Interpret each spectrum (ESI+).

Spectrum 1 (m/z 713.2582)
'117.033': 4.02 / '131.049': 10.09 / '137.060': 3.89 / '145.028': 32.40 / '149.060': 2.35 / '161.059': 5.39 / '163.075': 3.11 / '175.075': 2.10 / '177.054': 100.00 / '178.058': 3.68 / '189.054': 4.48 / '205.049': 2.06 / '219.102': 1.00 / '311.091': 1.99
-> [M+H]+ of C40H40O12; a weak lead is Boehmenan, COc1cc(C=CC(=O)OCCCc2cc(OC)c3c(c2)C(COC(=O)C=Cc2ccc(O)c(OC)c2)C(c2ccc(O)c(OC)c2)O3)ccc1O or something close to it. Elutes at 336 s.
Candidates, with the chance of each: COc1cc(C=CC(=O)OCCCc2ccc(OC)c3c2C(COC(=O)C=Cc2ccc(O)c(OC)c2)C(c2ccc(O)c(OC)c2)O3)ccc1O as [M+H]+, p=0.15 | Boehmenan, COc1cc(C=CC(=O)OCCCc2cc(OC)c3c(c2)C(COC(=O)C=Cc2ccc(O)c(OC)c2)C(c2ccc(O)c(OC)c2)O3)ccc1O as [M+H]+, p=0.13 | Erythro-carolignan E, COc1cc(C=CC(=O)OCCCc2ccc(OC(COC(=O)C=Cc3ccc(O)c(OC)c3)C(O)c3ccc(O)c(OC)c3)c(OC)c2)ccc1O as [M+H-H2O]+, p=0.04 | none of these, p=0.68
Fragment ions: m/z 117.033 C8H5O+ | m/z 131.049 C9H7O+ | m/z 145.028 C9H5O2+ | m/z 161.059 C10H9O2+ | m/z 177.054 C10H9O3+ | m/z 189.054 C11H9O3+

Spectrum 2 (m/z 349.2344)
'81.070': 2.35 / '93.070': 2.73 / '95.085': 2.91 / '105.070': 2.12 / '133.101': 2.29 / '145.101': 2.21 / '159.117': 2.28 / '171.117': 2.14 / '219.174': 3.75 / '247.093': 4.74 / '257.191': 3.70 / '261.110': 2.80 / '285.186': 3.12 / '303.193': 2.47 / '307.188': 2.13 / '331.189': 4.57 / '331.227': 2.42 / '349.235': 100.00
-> Ion formula probably C19H34NaO4+. This ion alone may not settle the call. Elutes at 340 s.
Fragment ions: m/z 81.070 C6H9+ | m/z 93.070 C7H9+ | m/z 95.085 C7H11+ | m/z 105.070 C8H9+ | m/z 133.101 C10H13+ | m/z 145.101 C11H13+ | m/z 159.117 C12H15+ (loss of C7H19NaO4) | m/z 171.117 C13H15+ (loss of C6H19NaO4) | m/z 219.174 C15H23O+ (loss of C4H11NaO3) | m/z 257.191 C18H25O+ (loss of CH9NaO3) | m/z 303.193 C17H28NaO3+ (loss of C2H6O) | m/z 307.188 C16H28NaO4+ (loss of C3H6) | m/z 349.235 C19H34NaO4+ (precursor)

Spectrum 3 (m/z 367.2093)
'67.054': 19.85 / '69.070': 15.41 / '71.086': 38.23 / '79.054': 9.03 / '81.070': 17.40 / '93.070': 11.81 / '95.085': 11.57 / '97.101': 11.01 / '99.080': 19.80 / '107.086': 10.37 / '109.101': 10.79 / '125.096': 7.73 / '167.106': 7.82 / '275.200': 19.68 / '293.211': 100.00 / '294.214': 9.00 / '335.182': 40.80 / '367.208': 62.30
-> Likely formula C18H32O6 ([M+Na]+, ion C18H32NaO6+). Elutes at 340 s.
Fragment ions: m/z 67.054 C5H7+ | m/z 69.070 C5H9+ | m/z 71.086 C5H11+ | m/z 79.054 C6H7+ | m/z 81.070 C6H9+ | m/z 93.070 C7H9+ | m/z 95.085 C7H11+ | m/z 97.101 C7H13+ | m/z 99.080 C6H11O+ | m/z 107.086 C8H11+ | m/z 109.101 C8H13+ | m/z 125.096 C8H13O+ | m/z 167.106 C10H15O2+ | m/z 275.200 C18H27O2+ (loss of H5NaO4) | m/z 293.211 C18H29O3+ (loss of H3NaO3) | m/z 335.182 C17H28NaO5+ (loss of CH4O) | m/z 367.208 C18H32NaO6+ (precursor)

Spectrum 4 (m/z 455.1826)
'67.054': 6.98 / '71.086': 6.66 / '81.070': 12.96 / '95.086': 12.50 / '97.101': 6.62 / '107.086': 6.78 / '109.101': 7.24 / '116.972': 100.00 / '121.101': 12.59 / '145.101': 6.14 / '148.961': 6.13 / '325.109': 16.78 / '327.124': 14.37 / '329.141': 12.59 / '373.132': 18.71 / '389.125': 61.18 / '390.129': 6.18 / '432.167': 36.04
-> Small ions: 145.101 C11H13+, 121.101 C9H13+, 109.101 C8H13+, 107.086 C8H11+, 97.101 C7H13+, 95.086 C7H11+, 81.070 C6H9+, 71.086 C5H11+, 67.054 C5H7+. Elutes at 341 s.

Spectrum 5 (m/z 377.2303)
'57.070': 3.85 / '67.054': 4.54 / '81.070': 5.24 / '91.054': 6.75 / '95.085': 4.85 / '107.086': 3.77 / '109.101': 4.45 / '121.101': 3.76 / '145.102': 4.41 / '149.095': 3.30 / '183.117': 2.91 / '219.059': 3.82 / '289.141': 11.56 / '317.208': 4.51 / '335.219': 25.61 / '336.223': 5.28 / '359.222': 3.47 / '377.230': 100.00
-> Neutral losses: C2H2O to 335.219. Small ions: 145.102 C11H13+, 121.101 C9H13+, 109.101 C8H13+, 107.086 C8H11+, 95.085 C7H11+, 91.054 C7H7+, 81.070 C6H9+, 67.054 C5H7+. Often a marker: 91.054 (benzyl or tropylium); isomers are possible. Candidate ion formulas, none certain: C20H34NaO5+ 0.09. Elutes at 342 s.

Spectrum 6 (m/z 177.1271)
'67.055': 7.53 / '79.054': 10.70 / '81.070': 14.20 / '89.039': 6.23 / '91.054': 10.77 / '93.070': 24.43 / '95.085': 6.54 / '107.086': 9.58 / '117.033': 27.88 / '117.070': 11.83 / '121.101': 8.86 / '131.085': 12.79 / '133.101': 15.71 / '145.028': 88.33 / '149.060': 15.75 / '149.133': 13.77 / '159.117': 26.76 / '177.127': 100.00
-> The ion is C12H17O+. Elutes at 344 s.
Fragment ions: m/z 67.055 C5H7+ (loss of C7H10O) | m/z 79.054 C6H7+ (loss of C6H10O) | m/z 81.070 C6H9+ (loss of C6H8O) | m/z 89.039 C7H5+ (loss of C5H12O) | m/z 91.054 C7H7+ (loss of C5H10O) | m/z 93.070 C7H9+ (loss of C5H8O) | m/z 95.085 C7H11+ (loss of C5H6O) | m/z 107.086 C8H11+ (loss of C4H6O) | m/z 117.070 C9H9+ (loss of C3H8O) | m/z 121.101 C9H13+ (loss of C3H4O) | m/z 131.085 C10H11+ (loss of C2H6O) | m/z 133.101 C10H13+ (loss of C2H4O) | m/z 149.133 C11H17+ (loss of CO) | m/z 159.117 C12H15+ (loss of H2O) | m/z 177.127 C12H17O+ (precursor)

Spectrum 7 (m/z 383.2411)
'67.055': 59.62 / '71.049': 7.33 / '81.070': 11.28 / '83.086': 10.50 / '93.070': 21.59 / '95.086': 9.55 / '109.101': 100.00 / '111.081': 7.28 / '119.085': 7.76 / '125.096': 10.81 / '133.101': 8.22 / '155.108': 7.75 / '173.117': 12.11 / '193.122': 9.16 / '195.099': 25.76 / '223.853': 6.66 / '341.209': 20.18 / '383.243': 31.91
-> Small ions: 173.117 C9H17O3+, 133.101 C10H13+, 125.096 C8H13O+, 119.085 C9H11+, 111.081 C7H11O+, 109.101 C8H13+, 95.086 C7H11+, 93.070 C7H9+, 83.086 C6H11+, 81.070 C6H9+, 71.049 C4H7O+, 67.055 C5H7+. Candidate ion formulas, none certain: C21H35O6+ 0.25. Elutes at 345 s.

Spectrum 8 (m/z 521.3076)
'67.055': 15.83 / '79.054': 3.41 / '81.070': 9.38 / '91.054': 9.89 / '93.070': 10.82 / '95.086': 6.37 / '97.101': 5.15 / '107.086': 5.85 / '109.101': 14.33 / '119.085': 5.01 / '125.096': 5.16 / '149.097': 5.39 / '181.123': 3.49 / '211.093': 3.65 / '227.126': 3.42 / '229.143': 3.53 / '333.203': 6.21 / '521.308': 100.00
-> Ion formula probably C29H45O8+. This scan alone may not settle the call. Elutes at 346 s.
Fragment ions: m/z 67.055 C5H7+ | m/z 79.054 C6H7+ | m/z 81.070 C6H9+ | m/z 91.054 C7H7+ | m/z 93.070 C7H9+ | m/z 95.086 C7H11+ | m/z 97.101 C7H13+ | m/z 107.086 C8H11+ | m/z 109.101 C8H13+ | m/z 119.085 C9H11+ | m/z 125.096 C8H13O+ | m/z 149.097 C10H13O+ | m/z 181.123 C11H17O2+ | m/z 229.143 C12H21O4+ | m/z 521.308 C29H45O8+ (precursor)

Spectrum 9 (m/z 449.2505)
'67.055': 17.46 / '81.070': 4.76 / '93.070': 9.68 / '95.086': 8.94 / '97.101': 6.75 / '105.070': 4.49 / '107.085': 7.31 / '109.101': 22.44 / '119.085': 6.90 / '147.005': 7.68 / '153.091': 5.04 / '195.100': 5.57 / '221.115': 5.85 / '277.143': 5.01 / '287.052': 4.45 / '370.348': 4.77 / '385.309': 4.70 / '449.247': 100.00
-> Small ions: 119.085 C9H11+, 109.101 C8H13+, 107.085 C8H11+, 105.070 C8H9+, 97.101 C7H13+, 95.086 C7H11+, 93.070 C7H9+, 81.070 C6H9+, 67.055 C5H7+. Elutes at 347 s.

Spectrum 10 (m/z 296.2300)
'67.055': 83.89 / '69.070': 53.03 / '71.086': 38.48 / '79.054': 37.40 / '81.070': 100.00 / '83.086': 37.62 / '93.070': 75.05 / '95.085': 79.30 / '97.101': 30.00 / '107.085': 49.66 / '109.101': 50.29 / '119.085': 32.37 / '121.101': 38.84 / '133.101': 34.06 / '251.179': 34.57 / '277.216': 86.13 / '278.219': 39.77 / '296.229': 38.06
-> Ion formula probably C18H31O3+. The selected precursor is its M+1 isotope peak. Elutes at 348 s.

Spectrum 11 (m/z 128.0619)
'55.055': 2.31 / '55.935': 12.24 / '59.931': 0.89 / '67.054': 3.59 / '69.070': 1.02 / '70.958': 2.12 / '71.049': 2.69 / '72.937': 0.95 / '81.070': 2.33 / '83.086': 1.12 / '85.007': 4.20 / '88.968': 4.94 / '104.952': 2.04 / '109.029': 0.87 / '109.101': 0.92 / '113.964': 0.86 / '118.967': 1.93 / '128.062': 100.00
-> Unassigned. Elutes at 350 s.

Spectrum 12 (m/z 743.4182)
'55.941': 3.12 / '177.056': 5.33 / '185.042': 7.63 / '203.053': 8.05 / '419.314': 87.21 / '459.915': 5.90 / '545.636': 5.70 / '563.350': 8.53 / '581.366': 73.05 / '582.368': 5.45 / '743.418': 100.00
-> Ion formula probably C36H64NaO14+. Elutes at 351 s.
Fragment ions: m/z 185.042 C6H10NaO5+ | m/z 203.053 C6H12NaO6+ | m/z 581.366 C30H54NaO9+ (loss of C6H10O5) | m/z 743.418 C36H64NaO14+ (precursor)

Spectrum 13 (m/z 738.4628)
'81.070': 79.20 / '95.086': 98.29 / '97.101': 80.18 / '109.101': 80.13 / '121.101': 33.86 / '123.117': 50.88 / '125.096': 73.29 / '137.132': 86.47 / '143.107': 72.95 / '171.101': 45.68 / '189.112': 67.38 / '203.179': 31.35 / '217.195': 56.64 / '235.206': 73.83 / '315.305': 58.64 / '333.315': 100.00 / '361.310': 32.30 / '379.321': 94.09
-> Small ions: 171.101 C9H15O3+, 143.107 C8H15O2+, 137.132 C10H17+, 125.096 C8H13O+, 123.117 C9H15+, 121.101 C9H13+, 109.101 C8H13+, 97.101 C7H13+, 95.086 C7H11+, 81.070 C6H9+. Candidate ion formulas, none certain: C36H68NO14+ 0.43. Elutes at 351 s.

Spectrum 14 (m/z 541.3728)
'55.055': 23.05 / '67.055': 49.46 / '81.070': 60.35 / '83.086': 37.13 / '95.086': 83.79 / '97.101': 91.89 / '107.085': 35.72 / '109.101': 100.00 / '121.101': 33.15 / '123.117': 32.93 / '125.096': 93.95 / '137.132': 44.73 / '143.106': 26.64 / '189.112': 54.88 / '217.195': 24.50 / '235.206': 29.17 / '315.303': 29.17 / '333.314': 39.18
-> Ion formula probably C30H53O8+. Elutes at 351 s.
Fragment ions: m/z 55.055 C4H7+ | m/z 67.055 C5H7+ | m/z 81.070 C6H9+ | m/z 83.086 C6H11+ | m/z 95.086 C7H11+ | m/z 97.101 C7H13+ | m/z 107.085 C8H11+ | m/z 109.101 C8H13+ | m/z 121.101 C9H13+ | m/z 123.117 C9H15+ | m/z 125.096 C8H13O+ | m/z 137.132 C10H17+ | m/z 143.106 C8H15O2+ | m/z 189.112 C9H17O4+ | m/z 217.195 C16H25+ | m/z 235.206 C16H27O+ | m/z 315.303 C23H39+ | m/z 333.314 C23H41O+

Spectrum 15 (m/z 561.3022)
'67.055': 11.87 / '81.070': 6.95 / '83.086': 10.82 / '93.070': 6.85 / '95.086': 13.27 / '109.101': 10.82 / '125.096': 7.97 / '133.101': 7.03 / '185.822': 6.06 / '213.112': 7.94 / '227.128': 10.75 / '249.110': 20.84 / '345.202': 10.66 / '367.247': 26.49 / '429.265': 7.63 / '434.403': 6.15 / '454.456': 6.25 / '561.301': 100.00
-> Ion formula probably C29H46NaO9+. Elutes at 353 s.
Fragment ions: m/z 67.055 C5H7+ | m/z 81.070 C6H9+ | m/z 83.086 C6H11+ | m/z 93.070 C7H9+ | m/z 95.086 C7H11+ | m/z 109.101 C8H13+ | m/z 125.096 C8H13O+ | m/z 133.101 C10H13+ | m/z 213.112 C11H17O4+ | m/z 227.128 C12H19O4+ | m/z 249.110 C12H18NaO4+ | m/z 367.247 C21H35O5+ (loss of C8H11NaO4) | m/z 561.301 C29H46NaO9+ (precursor)

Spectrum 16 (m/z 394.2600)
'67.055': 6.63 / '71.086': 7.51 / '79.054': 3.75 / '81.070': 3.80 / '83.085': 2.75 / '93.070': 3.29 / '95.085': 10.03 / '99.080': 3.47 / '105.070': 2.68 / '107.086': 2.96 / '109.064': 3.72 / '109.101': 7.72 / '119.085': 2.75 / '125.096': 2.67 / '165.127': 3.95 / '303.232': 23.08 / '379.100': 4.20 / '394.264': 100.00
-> Small ions: 165.127 C11H17O+, 125.096 C8H13O+, 119.085 C9H11+, 109.101 C8H13+, 107.086 C8H11+, 105.070 C8H9+, 99.080 C6H11O+, 95.085 C7H11+, 93.070 C7H9+, 83.085 C6H11+, 81.070 C6H9+, 79.054 C6H7+, 71.086 C5H11+, 67.055 C5H7+. Elutes at 355 s.

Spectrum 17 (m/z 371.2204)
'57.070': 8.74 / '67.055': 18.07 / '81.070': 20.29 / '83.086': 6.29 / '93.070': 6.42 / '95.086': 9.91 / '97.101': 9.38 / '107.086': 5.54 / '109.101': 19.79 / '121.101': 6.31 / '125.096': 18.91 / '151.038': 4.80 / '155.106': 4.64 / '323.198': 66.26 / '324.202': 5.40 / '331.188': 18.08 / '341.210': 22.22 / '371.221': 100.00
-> Neutral losses: CH2O to 341.210. Small ions: 155.106 C9H15O2+, 125.096 C8H13O+, 121.101 C9H13+, 109.101 C8H13+, 107.086 C8H11+, 97.101 C7H13+, 95.086 C7H11+, 93.070 C7H9+, 83.086 C6H11+, 81.070 C6H9+, 67.055 C5H7+, 57.070 C4H9+. Elutes at 358 s.

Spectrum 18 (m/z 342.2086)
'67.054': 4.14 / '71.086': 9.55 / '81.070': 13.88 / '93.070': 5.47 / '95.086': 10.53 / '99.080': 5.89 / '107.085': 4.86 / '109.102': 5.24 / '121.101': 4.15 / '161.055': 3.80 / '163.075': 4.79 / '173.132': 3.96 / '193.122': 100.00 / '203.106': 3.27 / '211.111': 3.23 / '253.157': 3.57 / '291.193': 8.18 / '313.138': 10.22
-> Ion formula probably C18H32NO3S+. Elutes at 359 s.
Fragment ions: m/z 67.054 C5H7+ | m/z 71.086 C5H11+ | m/z 81.070 C6H9+ | m/z 93.070 C7H9+ | m/z 95.086 C7H11+ | m/z 99.080 C6H11O+ | m/z 107.085 C8H11+ | m/z 109.102 C8H13+ | m/z 121.101 C9H13+ | m/z 163.075 C10H11O2+ (loss of C8H21NOS) | m/z 193.122 C12H17O2+ (loss of C6H15NOS)

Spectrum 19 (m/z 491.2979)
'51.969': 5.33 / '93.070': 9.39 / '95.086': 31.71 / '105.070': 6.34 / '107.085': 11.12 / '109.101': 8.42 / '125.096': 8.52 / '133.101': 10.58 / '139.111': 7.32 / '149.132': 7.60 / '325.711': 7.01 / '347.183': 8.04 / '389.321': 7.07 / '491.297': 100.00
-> Small ions: 149.132 C11H17+, 139.111 C9H15O+, 133.101 C10H13+, 125.096 C8H13O+, 109.101 C8H13+, 107.085 C8H11+, 105.070 C8H9+, 95.086 C7H11+, 93.070 C7H9+. Elutes at 359 s.

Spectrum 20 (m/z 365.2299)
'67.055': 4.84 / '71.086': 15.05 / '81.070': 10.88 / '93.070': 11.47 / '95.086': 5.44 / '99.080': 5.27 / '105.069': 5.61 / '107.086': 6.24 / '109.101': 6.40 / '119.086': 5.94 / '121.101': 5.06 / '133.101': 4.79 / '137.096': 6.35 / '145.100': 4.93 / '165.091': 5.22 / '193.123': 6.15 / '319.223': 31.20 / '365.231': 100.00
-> Small ions: 165.091 C10H13O2+, 137.096 C9H13O+, 133.101 C10H13+, 121.101 C9H13+, 119.086 C9H11+, 109.101 C8H13+, 107.086 C8H11+, 105.069 C8H9+, 99.080 C6H11O+, 95.086 C7H11+, 93.070 C7H9+, 81.070 C6H9+, 71.086 C5H11+, 67.055 C5H7+. Elutes at 360 s.

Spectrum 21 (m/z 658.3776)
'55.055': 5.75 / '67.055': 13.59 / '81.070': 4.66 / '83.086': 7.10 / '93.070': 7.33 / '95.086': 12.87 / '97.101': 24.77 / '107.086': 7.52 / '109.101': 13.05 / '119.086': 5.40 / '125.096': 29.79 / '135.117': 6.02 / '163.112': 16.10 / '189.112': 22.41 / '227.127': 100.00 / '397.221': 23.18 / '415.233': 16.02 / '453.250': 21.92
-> Likely formula C33H52O12 ([M+NH4]+, ion C33H56NO12+). This scan alone may not settle the call. Elutes at 360 s.
Fragment ions: m/z 55.055 C4H7+ | m/z 67.055 C5H7+ | m/z 81.070 C6H9+ | m/z 83.086 C6H11+ | m/z 93.070 C7H9+ | m/z 95.086 C7H11+ | m/z 97.101 C7H13+ | m/z 107.086 C8H11+ | m/z 109.101 C8H13+ | m/z 119.086 C9H11+ | m/z 125.096 C8H13O+ | m/z 135.117 C10H15+ | m/z 163.112 C11H15O+ | m/z 189.112 C9H17O4+ | m/z 227.127 C12H19O4+ | m/z 397.221 C21H33O7+ | m/z 415.233 C21H35O8+

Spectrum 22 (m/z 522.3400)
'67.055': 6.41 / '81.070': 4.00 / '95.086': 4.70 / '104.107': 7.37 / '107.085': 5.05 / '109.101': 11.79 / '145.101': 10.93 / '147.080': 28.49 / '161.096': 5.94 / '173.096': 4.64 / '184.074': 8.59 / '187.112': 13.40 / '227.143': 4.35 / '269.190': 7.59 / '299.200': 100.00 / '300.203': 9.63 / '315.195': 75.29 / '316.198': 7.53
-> Small ions: 145.101 C11H13+, 109.101 C8H13+, 107.085 C8H11+, 104.107 C5H14NO+, 67.055 C5H7+. Elutes at 362 s.

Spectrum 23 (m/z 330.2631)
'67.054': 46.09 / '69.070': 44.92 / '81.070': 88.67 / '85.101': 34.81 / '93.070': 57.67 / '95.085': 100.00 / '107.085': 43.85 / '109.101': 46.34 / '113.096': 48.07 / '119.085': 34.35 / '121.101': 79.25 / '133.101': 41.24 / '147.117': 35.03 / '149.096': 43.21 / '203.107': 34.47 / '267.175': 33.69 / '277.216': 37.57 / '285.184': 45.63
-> [M+NH4]+ of C18H32O4; a weak lead is CCCCCC1OC1CC1OC1CCCCCCCC(=O)O or something close to it. Elutes at 362 s.
Candidates for C18H32O4 [M+NH4]+, with the chance of each: CCCCCC1OC1CC1OC1CCCCCCCC(=O)O, p=0.41 | none of these, p=0.59
Fragment ions: m/z 67.054 C5H7+ | m/z 69.070 C5H9+ | m/z 81.070 C6H9+ | m/z 85.101 C6H13+ | m/z 93.070 C7H9+ | m/z 95.085 C7H11+ | m/z 107.085 C8H11+ | m/z 109.101 C8H13+ | m/z 113.096 C7H13O+ | m/z 119.085 C9H11+ | m/z 121.101 C9H13+ | m/z 133.101 C10H13+ (loss of C8H23NO4) | m/z 147.117 C11H15+ (loss of C7H21NO4) | m/z 149.096 C10H13O+ (loss of C8H23NO3) | m/z 277.216 C18H29O2+ (loss of 2 H2O + NH3)

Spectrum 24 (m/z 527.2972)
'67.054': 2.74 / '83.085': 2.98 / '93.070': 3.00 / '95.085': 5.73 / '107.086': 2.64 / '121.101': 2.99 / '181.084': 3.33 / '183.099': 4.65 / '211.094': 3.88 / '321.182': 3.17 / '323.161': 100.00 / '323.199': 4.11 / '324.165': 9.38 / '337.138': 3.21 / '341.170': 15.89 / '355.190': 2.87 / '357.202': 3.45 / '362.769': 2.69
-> Ion formula probably C29H44NaO7+. Elutes at 362 s.
Fragment ions: m/z 95.085 C7H11+ | m/z 183.099 C8H16NaO3+ | m/z 323.161 C19H24NaO3+

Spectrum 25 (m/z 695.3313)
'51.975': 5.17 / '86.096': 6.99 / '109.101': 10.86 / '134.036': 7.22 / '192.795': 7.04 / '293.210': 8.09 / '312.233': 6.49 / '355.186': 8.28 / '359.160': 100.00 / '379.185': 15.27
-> Small ions: 109.101 C8H13+, 86.096 C5H12N+. Candidate ion formulas, none certain: C41H47N2O8+ 0.17. Elutes at 366 s.

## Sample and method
MS platform: Q Exactive
Preparation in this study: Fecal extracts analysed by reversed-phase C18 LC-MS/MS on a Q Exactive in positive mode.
Run details: run type: medium control
Data set: ONR Primary - Rat - fecal
